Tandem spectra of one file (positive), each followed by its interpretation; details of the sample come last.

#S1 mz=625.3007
55.0188 10 C3H3O+
55.0551 57 C4H7+
83.0499 100 C5H7O+
91.0549 19 C7H7+
105.0701 11 C8H9+
117.0702 17 C9H9+
119.0860 18 C9H11+
129.0699 15 C10H9+
131.0858 15 C10H11+
133.1012 14 C10H13+
143.0851 13 C11H11+
145.0647 14 C10H9O+
145.1013 11 C11H13+
147.0805 53 C10H11O+
156.0937 10 C12H12+•
157.1017 16 C12H13+
159.0805 26 C11H11O+
161.0962 30 C11H13O+
169.1013 9 C13H13+
171.1169 30 C13H15+
173.0964 17 C12H13O+
175.0754 12 C11H11O2+
183.1169 12 C14H15+
185.0965 13 C13H13O+
185.1327 16 C14H17+
199.1115 12 C14H15O+
213.1272 21 C15H17O+
231.1379 23 C15H19O2+
259.1326 17
375.1962 9 C25H27O3+
377.2119 11 C25H29O3+
387.1955 31 C26H27O3+
405.2055 35
465.2283 15 C28H33O6+
525.2455 12
607.2897 12
Interpretation: Likely formula C35H44O10 ([M+H]+, ion C35H45O10+). Confidence 0.84. Energy setting: 27.5.

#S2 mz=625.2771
55.0551 3 C4H7+
67.0550 2 C5H7+
79.0548 2 C6H7+
81.0705 2 C6H9+
83.0498 4 C5H7O+
91.0548 2 C7H7+
105.0701 2 C8H9+
117.0703 2 C9H9+
119.0857 2 C9H11+
147.0806 3 C10H11O+
157.1019 2 C12H13+
159.0810 2 C11H11O+
161.0966 2 C11H13O+
171.1171 2 C13H15+
387.1962 2 C26H27O3+
405.2076 2 C26H29O4+
477.2250 40 C27H34NaO6+
625.2770 100 precursor
Interpretation: [M+Na]+ of C36H42O8; a weak lead is Ohchinin, COC(=O)CC1C2(C)C3=C(C)C(c4ccoc4)CC3OC2C2OCC3(C)C(O)CC(OC(=O)C=Cc4ccccc4)C1(C)C23 or something close to it. Class: Prenol lipids. Confidence 0.51. Energy setting: 27.5.

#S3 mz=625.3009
55.0552 50 C4H7+
67.0550 5 C5H7+
79.0549 5 C6H7+
83.0499 100 C5H7O+
91.0549 8 C7H7+
105.0703 7 C8H9+
115.0546 4 C9H7+
117.0702 8 C9H9+
119.0859 9 C9H11+
121.1016 5 C9H13+
131.0859 5 C10H11+
133.1016 13 C10H13+
145.0644 6 C10H9O+
145.1011 5 C11H13+
147.0806 20 C10H11O+
147.1167 5 C11H15+
157.1015 7 C12H13+
159.0807 7 C11H11O+
161.0959 8 C11H13O+
171.0806 5 C12H11O+
171.1165 7 C13H15+
173.0961 10 C12H13O+
175.1118 4 C12H15O+
183.1169 4 C14H15+
185.0973 5 C13H13O+
185.1326 6 C14H17+
213.1277 6 C15H17O+
341.1921 5 C25H25O+
359.2019 9 C25H27O2+
369.1852 4 C26H25O2+
377.2110 10 C25H29O3+
387.1960 22 C26H27O3+
405.2063 22 C26H29O4+
423.2177 5 C26H31O5+
465.2289 5 C28H33O6+
607.2752 4
Interpretation: Likely formula C35H44O10 ([M+H]+, ion C35H45O10+). Confidence 0.83. Energy setting: 27.5.

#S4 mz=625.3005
55.0551 52 C4H7+
83.0499 100 C5H7O+
91.0548 12 C7H7+
103.0548 7 C8H7+
105.0704 19 C8H9+
117.0701 10 C9H9+
119.0858 15 C9H11+
131.0494 8 C9H7O+
131.0857 10 C10H11+
133.0650 19 C9H9O+
133.1013 10 C10H13+
143.0858 11 C11H11+
145.0650 12 C10H9O+
145.1018 10 C11H13+
147.0804 15 C10H11O+
157.1012 15 C12H13+
161.0599 14 C10H9O2+
161.0961 7 C11H13O+
169.1011 10 C13H13+
171.0806 8 C12H11O+
171.1170 21 C13H15+
183.1169 15 C14H15+
185.1326 19 C14H17+
211.1113 8
213.1277 14 C15H17O+
245.1539 16 C16H21O2+
273.1482 10
313.1579 9
327.1755 8 C24H23O+
345.1855 10 C24H25O2+
357.1849 8 C25H25O2+
373.1807 8 C25H25O3+
377.2107 13
387.1960 21 C26H27O3+
405.2068 22 C26H29O4+
465.2303 10
Interpretation: Likely formula C35H44O10 ([M+H]+, ion C35H45O10+). Confidence 0.83. Energy setting: 27.5.

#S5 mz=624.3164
55.0552 11 C4H7+
81.0705 12 C6H9+
83.0499 17 C5H7O+
91.0549 12 C7H7+
93.0705 11 C7H9+
95.0860 14 C7H11+
103.0547 36 C8H7+
105.0703 17 C8H9+
107.0860 9 C8H11+
117.0698 9 C9H9+
119.0859 19 C9H11+
131.0493 100 C9H7O+
131.0860 11 C10H11+
133.1015 10 C10H13+
145.0654 11 C10H9O+
145.1019 9 C11H13+
156.0943 8
157.1010 17 C12H13+
159.0805 13 C11H11O+
159.1174 9 C12H15+
169.1008 9 C13H13+
171.1168 20 C13H15+
183.1169 12 C14H15+
185.1325 10 C14H17+
195.1169 9 C15H15+
199.1119 9 C14H15O+
207.1175 8 C16H15+
213.1275 13 C15H17O+
251.1430 11 C18H19O+
305.1894 17
323.2004 30 C22H27O2+
341.2121 17 C22H29O3+
387.1962 10 C26H27O3+
405.2063 17 C26H29O4+
423.2177 14 C26H31O5+
441.2286 9 C26H33O6+
Interpretation: [M+NH4]+ of C35H42O9; a weak lead is taxinine, C=C1C(OC(=O)C=Cc2ccccc2)CCC2(C)C(OC(C)=O)C(OC(C)=O)C3=C(C)C(=O)CC(C(OC(C)=O)C12)C3(C)C or something close to it. Class: Prenol lipids. Confidence 0.58. Energy setting: 27.5.
Ranked candidates for C35H42O9 [M+NH4]+: 2-deacetoxytaxinine B, C=C1C(OC(=O)C=Cc2ccccc2)CC(OC(C)=O)C2(C)C1CC1CC(=O)C(C)=C(C(OC(C)=O)C2OC(C)=O)C1(C)C, p=0.20; taxinine, C=C1C(OC(=O)C=Cc2ccccc2)CCC2(C)C(OC(C)=O)C(OC(C)=O)C3=C(C)C(=O)CC(C(OC(C)=O)C12)C3(C)C, p=0.15; CC(=O)OC1C2=C(C)C(=O)CC(C(OC(C)=O)C3C(COC(=O)C=Cc4ccccc4)=CCCC3(C)C1OC(C)=O)C2(C)C, p=0.06; none of these, p=0.59

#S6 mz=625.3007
55.0552 54 C4H7+
79.0549 9 C6H7+
83.0499 100 C5H7O+
91.0549 22 C7H7+
93.0705 12 C7H9+
105.0704 23 C8H9+
107.0861 10 C8H11+
117.0702 15 C9H9+
119.0859 33 C9H11+
131.0857 15 C10H11+
133.0651 10 C9H9O+
133.1013 18 C10H13+
143.0858 14 C11H11+
145.0651 12 C10H9O+
145.1012 12 C11H13+
147.0806 18 C10H11O+
156.0934 11 C12H12+•
157.1015 21 C12H13+
159.0805 12 C11H11O+
161.0961 15 C11H13O+
169.1018 13 C13H13+
171.1168 23 C13H15+
183.1171 24 C14H15+
185.1327 20 C14H17+
197.1333 13 C15H17+
199.1121 21 C14H15O+
213.1273 24 C15H17O+
359.2011 10 C25H27O2+
369.1848 14 C26H25O2+
375.1970 10 C25H27O3+
387.1958 37 C26H27O3+
403.1906 10 C26H27O4+
405.2062 27 C26H29O4+
421.2018 14 C26H29O5+
439.2134 20 C26H31O6+
465.2269 17 C28H33O6+
Interpretation: Likely formula C35H44O10 ([M+H]+, ion C35H45O10+). Confidence 0.83. Energy setting: 27.5.

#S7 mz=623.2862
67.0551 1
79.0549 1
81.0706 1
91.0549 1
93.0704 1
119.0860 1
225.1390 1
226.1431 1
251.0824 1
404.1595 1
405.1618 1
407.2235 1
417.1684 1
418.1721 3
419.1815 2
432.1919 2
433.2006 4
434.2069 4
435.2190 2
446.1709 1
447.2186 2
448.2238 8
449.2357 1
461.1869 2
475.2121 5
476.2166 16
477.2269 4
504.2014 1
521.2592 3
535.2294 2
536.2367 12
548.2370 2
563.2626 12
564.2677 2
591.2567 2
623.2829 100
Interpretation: Low-mass fragments fit 119.0860 C9H11+, 93.0704 C7H9+, 91.0549 C7H7+, 81.0706 C6H9+, 79.0549 C6H7+. Formula: undetermined. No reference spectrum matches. Energy setting: 27.5.

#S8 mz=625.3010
55.0552 64 C4H7+
83.0499 100 C5H7O+
91.0548 27 C7H7+
105.0704 16 C8H9+
117.0704 15 C9H9+
119.0859 22 C9H11+
129.0703 11 C10H9+
131.0858 14 C10H11+
133.1015 15 C10H13+
143.0858 14 C11H11+
145.0649 17 C10H9O+
145.1013 13 C11H13+
147.0806 54 C10H11O+
156.0935 11 C12H12+•
157.1014 20 C12H13+
159.0806 32 C11H11O+
161.0965 31 C11H13O+
169.1014 12 C13H13+
171.1169 35 C13H15+
173.0964 17 C12H13O+
175.0759 14 C11H11O2+
183.1170 25 C14H15+
185.0964 14 C13H13O+
185.1326 19 C14H17+
199.1118 15 C14H15O+
213.1276 21 C15H17O+
231.1379 22 C15H19O2+
259.1326 20
369.1849 11 C26H25O2+
375.1955 11 C25H27O3+
377.2116 11 C25H29O3+
387.1958 32 C26H27O3+
405.2064 41 C26H29O4+
465.2277 20 C28H33O6+
525.2470 10
607.2888 10
Interpretation: Likely formula C35H44O10 ([M+H]+, ion C35H45O10+). Confidence 0.85. Energy setting: 27.5.

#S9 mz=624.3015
91.0548 27 C7H7+
95.0496 16 C6H7O+
105.0704 13 C8H9+
139.0754 28 C8H11O2+
145.1012 20 C11H13+
157.1014 13 C12H13+
159.0805 25 C11H11O+
171.1167 15 C13H15+
173.0963 30 C12H13O+
179.0702 13 C10H11O3+
181.0863 38 C10H13O3+
183.1171 28 C14H15+
185.0963 14 C13H13O+
185.1324 16 C14H17+
187.1119 42 C13H15O+
197.0959 14 C14H13O+
199.1117 16 C14H15O+
211.1120 41 C15H15O+
213.1272 33 C15H17O+
225.1276 26 C16H17O+
227.1429 15 C16H19O+
229.1227 13 C15H17O2+
233.1165 19
237.1273 20 C17H17O+
245.1174 100 C15H17O3+
247.1326 39 C15H19O3+
255.1379 22 C17H19O2+
269.1537 20 C18H21O2+
271.1331 12 C17H19O3+
273.1490 18 C17H21O3+
283.1337 14 C18H19O3+
289.1428 15
297.1489 25 C19H21O3+
329.1754 22 C20H25O4+
343.1545 19 C20H23O5+
403.1751 23 C22H27O7+
Interpretation: Tentative composition C31H46NO12+. Confidence 0.83. Energy setting: 27.5.

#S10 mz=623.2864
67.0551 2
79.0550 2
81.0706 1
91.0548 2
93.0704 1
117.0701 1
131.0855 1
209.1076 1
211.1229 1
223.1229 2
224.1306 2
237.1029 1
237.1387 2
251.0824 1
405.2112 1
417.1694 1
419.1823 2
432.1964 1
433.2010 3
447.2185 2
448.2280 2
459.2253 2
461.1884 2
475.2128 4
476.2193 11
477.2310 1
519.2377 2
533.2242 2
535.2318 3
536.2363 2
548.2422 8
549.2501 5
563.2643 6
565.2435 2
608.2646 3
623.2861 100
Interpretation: Precursor loses C6H10O4 to 477.2310. Low-mass fragments fit 131.0855 C10H11+, 117.0701 C9H9+, 93.0704 C7H9+, 91.0548 C7H7+, 81.0706 C6H9+, 79.0550 C6H7+. Possible markers: 91.0548 (benzyl or tropylium). Formula: undetermined. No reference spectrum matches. Energy setting: 27.5.

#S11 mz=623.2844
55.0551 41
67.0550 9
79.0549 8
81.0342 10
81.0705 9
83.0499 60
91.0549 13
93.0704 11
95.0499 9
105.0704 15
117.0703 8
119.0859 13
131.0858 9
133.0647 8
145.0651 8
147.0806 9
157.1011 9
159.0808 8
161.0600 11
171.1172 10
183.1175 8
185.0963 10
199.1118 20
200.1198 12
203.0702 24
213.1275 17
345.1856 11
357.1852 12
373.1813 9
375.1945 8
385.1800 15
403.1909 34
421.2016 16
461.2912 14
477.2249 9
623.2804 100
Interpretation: Low-mass fragments fit 171.1172 C13H15+, 157.1011 C12H13+, 133.0647 C9H9O+, 131.0858 C10H11+, 119.0859 C9H11+, 117.0703 C9H9+, 105.0704 C8H9+, 95.0499 C6H7O+, 93.0704 C7H9+, 91.0549 C7H7+, 83.0499 C5H7O+, 81.0705 C6H9+, 81.0342 C5H5O+, 79.0549 C6H7+. Possible markers: 91.0549 (benzyl or tropylium). Formula: undetermined. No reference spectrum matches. Energy setting: 27.5.

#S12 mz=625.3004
55.0551 65 C4H7+
83.0499 100 C5H7O+
91.0548 28 C7H7+
105.0702 15 C8H9+
115.0546 11 C9H7+
117.0701 18 C9H9+
119.0860 21 C9H11+
129.0704 13 C10H9+
131.0856 15 C10H11+
133.1013 16 C10H13+
143.0858 17 C11H11+
145.0649 19 C10H9O+
145.1010 13 C11H13+
147.0806 48 C10H11O+
156.0931 12 C12H12+•
157.1015 23 C12H13+
159.0806 25 C11H11O+
161.0962 35 C11H13O+
171.0806 10 C12H11O+
171.1169 36 C13H15+
173.0957 19 C12H13O+
175.0757 12 C11H11O2+
183.1170 15 C14H15+
185.0966 14 C13H13O+
185.1324 18 C14H17+
199.1115 17 C14H15O+
213.1274 21 C15H17O+
231.1380 20 C15H19O2+
259.1318 26
369.1864 12 C26H25O2+
377.2109 10
387.1952 38
405.2057 40
465.2296 12 C28H33O6+
525.2487 14 C30H37O8+
607.2900 11 C35H43O9+ (loss of H2O)
Interpretation: Likely formula C35H44O10 ([M+H]+, ion C35H45O10+). Confidence 0.84. Energy setting: 27.5.

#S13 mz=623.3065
55.0552 65 C4H7+
67.0549 32 C5H7+
69.0342 38 C4H5O+
79.0551 44 C6H7+
81.0705 67 C6H9+
83.0497 86 C5H7O+
91.0548 55 C7H7+
93.0706 45 C7H9+
95.0859 50 C7H11+
97.0655 44 C6H9O+
103.0547 37 C8H7+
105.0705 82 C8H9+
107.0861 79 C8H11+
119.0859 99 C9H11+
121.1016 52 C9H13+
131.0497 72 C9H7O+
131.0858 85 C10H11+
133.1013 78 C10H13+
143.0857 55 C11H11+
145.1013 100 C11H13+
147.1171 44 C11H15+
157.1014 96 C12H13+
159.1175 49 C12H15+
169.1017 42 C13H13+
171.1167 99 C13H15+
173.1330 50 C13H17+
183.1167 61 C14H15+
185.1322 59 C14H17+
195.1174 36 C15H15+
197.1322 44 C15H17+
211.1479 32 C16H19+
395.2575 31
423.2590 49 C20H39O9+
441.2654 72 C27H37O5+
459.2751 64 C27H39O6+
461.2874 31
Interpretation: Tentative composition C32H47O12+. Confidence 0.82. Energy setting: 27.5.

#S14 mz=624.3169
55.0552 53 C4H7+
83.0499 78 C5H7O+
91.0550 20 C7H7+
93.0704 16 C7H9+
105.0703 23 C8H9+
119.0860 30 C9H11+
131.0860 15 C10H11+
133.1013 22 C10H13+
143.0855 17 C11H11+
157.1014 17 C12H13+
169.1015 18 C13H13+
171.1167 18 C13H15+
183.1169 20 C14H15+
195.1171 14 C15H15+
207.1170 15 C16H15+
221.1323 25 C17H17+
233.1324 18 C18H17+
243.1172 13 C19H15+
245.1342 14
257.1327 17 C20H17+
258.1401 15 C20H18+•
273.1637 19 C21H21+
275.1795 23 C21H23+
287.1791 19
305.1884 14
387.1965 23 C26H27O3+
405.2075 19 C26H29O4+
416.2225 62 C27H30NO3+
418.2383 19 C27H32NO3+
428.2231 49 C28H30NO3+
446.2338 100 C28H32NO4+
464.2453 23 C28H34NO5+
506.2554 18 C30H36NO6+
524.2645 21 C30H38NO7+
606.3110 14
624.3192 79 precursor
Interpretation: Tentative composition C35H46NO9+. Confidence 0.80. Energy setting: 27.5.

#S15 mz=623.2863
55.0551 63 C4H7+
67.0551 13 C5H7+
69.0343 15 C4H5O+
79.0549 15 C6H7+
81.0341 13 C5H5O+
81.0706 18 C6H9+
83.0499 100 C5H7O+
91.0548 26 C7H7+
93.0704 15 C7H9+
95.0498 14 C6H7O+
105.0704 25 C8H9+
107.0863 14 C8H11+
117.0703 17 C9H9+
119.0858 25 C9H11+
131.0494 13 C9H7O+
131.0859 18 C10H11+
133.1014 15 C10H13+
143.0857 18 C11H11+
145.0650 12 C10H9O+
145.1015 14 C11H13+
147.0811 16 C10H11O+
157.1014 25 C12H13+
159.0810 13 C11H11O+
169.1016 15 C13H13+
171.1169 25 C13H15+
183.1171 21 C14H15+
185.1323 14 C14H17+
199.1117 17 C14H15O+
213.1276 20 C15H17O+
401.1740 19 C24H23N3O3+•
403.1908 19 C26H27O4+
419.1858 23 C26H27O5+
437.1956 23
443.2784 19
461.2903 42
623.2810 20 precursor
Interpretation: Tentative composition C36H39N4O6+. The call may need more than this one scan. Confidence 0.69. Energy setting: 27.5.

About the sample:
Species named by the depositors: Melia azedarach
Acquired on: Q Exactive
Title: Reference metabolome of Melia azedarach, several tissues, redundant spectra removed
